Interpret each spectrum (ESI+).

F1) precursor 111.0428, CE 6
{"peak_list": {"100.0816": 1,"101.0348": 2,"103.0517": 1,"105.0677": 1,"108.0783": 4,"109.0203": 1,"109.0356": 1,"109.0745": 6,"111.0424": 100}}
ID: Best ion formula, uncertain: C6H7O2+. Possibly formed in the source. Eluted at 16.3 min.

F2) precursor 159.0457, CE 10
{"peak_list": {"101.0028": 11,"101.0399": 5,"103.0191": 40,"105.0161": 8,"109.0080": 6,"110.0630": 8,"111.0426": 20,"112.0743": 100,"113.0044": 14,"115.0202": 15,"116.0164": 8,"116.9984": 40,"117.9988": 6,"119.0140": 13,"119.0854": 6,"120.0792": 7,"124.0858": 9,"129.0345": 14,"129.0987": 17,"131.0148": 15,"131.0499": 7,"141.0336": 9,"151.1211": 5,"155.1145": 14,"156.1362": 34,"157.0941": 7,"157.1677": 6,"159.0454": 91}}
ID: Neutral losses: C2H4 to 131.0148, C3H6 to 116.9984, C2H6O to 113.0044, CH4S to 111.0426. Eluted at 16.5 min.

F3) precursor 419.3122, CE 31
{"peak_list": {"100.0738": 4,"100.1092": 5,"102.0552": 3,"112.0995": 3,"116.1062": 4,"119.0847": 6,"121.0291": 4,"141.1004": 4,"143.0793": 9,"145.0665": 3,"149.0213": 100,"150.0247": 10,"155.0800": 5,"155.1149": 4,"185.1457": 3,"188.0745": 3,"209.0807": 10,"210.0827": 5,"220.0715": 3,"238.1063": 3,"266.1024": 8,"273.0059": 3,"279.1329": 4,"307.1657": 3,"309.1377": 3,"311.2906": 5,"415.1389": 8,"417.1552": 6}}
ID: Best ion formula, uncertain: C26H43O4+. Estimated probability 0.81. Eluted at 16.7 min.
Peak assignments: 311.2906 = C20H39O2+; 149.0213 = C8H5O3+; 119.0847 = C9H11+

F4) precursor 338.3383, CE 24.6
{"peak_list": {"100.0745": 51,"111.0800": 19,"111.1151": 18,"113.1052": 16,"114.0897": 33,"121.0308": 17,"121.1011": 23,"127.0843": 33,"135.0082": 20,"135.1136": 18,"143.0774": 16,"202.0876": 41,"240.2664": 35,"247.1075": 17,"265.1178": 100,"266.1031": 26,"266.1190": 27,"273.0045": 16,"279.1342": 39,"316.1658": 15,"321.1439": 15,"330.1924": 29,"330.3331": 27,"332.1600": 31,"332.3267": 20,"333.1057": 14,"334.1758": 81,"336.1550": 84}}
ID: Composition C22H44NO+; not identified further. This scan alone may not settle the call. Much of the strong signal is not assigned to this ion. Eluted at 16.7 min.

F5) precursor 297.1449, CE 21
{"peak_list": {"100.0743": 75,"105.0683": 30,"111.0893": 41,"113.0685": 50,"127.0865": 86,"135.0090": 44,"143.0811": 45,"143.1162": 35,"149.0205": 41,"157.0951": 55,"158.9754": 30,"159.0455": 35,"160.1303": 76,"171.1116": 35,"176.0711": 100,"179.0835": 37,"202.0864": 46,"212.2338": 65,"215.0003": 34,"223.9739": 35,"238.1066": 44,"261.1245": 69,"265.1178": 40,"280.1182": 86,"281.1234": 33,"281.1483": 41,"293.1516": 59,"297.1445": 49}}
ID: Neutral losses: NH3 to 280.1182, CH4O to 265.1178, 2 H2O to 261.1245. Fragments with one fitting formula: 127.0865 C6H11N2O+, 105.0683 C8H9+. Eluted at 16.8 min.

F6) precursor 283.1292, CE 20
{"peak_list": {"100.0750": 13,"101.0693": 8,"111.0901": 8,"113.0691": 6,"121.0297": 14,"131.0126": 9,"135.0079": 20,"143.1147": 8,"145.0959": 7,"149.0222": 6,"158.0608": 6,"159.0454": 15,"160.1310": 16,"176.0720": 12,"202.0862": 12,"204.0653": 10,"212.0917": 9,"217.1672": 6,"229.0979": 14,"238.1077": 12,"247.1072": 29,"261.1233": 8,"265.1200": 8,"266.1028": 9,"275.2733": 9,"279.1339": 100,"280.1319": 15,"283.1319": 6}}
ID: Reads as metal adduct ion. Estimated probability 0.54. Eluted at 16.8 min.

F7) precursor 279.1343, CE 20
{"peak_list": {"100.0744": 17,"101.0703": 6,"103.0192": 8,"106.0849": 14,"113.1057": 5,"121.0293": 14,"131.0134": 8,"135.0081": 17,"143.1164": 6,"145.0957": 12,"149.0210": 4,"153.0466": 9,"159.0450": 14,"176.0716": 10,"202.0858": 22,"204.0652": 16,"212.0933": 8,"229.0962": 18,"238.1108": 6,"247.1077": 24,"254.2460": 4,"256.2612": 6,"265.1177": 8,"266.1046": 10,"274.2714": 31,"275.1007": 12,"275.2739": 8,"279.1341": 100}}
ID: Neutral losses: CH4O to 247.1077. Fragments with one fitting formula: 145.0957 C6H13N2O2+, 113.1057 C6H13N2+, 106.0849 C4H12NO2+, 101.0703 C4H9N2O+. Eluted at 16.8 min.

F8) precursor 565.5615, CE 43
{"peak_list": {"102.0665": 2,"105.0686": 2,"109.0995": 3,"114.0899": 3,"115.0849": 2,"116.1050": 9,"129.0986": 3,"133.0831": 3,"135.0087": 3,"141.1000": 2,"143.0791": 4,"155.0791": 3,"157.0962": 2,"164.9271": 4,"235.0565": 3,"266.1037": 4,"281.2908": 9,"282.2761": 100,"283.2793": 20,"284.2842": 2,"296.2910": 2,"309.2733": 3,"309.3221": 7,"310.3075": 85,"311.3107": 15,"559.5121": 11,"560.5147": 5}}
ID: Tentatively N-[2-(hexadecanoylamino)ethyl]octadecanamide, CCCCCCCCCCCCCCCCCC(=O)NCCNC(=O)CCCCCCCCCCCCCCC or a related isomer (C36H72N2O2, [M+H]+). Estimated probability 0.65. Eluted at 16.9 min.
Ranked candidates for C36H72N2O2 [M+H]+: N-[2-(hexadecanoylamino)ethyl]octadecanamide, CCCCCCCCCCCCCCCCCC(=O)NCCNC(=O)CCCCCCCCCCCCCCC 0.65; none of these 0.35
Peak assignments: 310.3075 = C20H40NO+; 309.3221 = C20H41N2+; 282.2761 = C18H36NO+

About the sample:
Species: Homo sapiens
Instrument: Agilent 6550 QTOF
Sample: method: HILIC positive mode; material: follicular fluid; fertility status: Control; sample source: Follicular fluid
Project: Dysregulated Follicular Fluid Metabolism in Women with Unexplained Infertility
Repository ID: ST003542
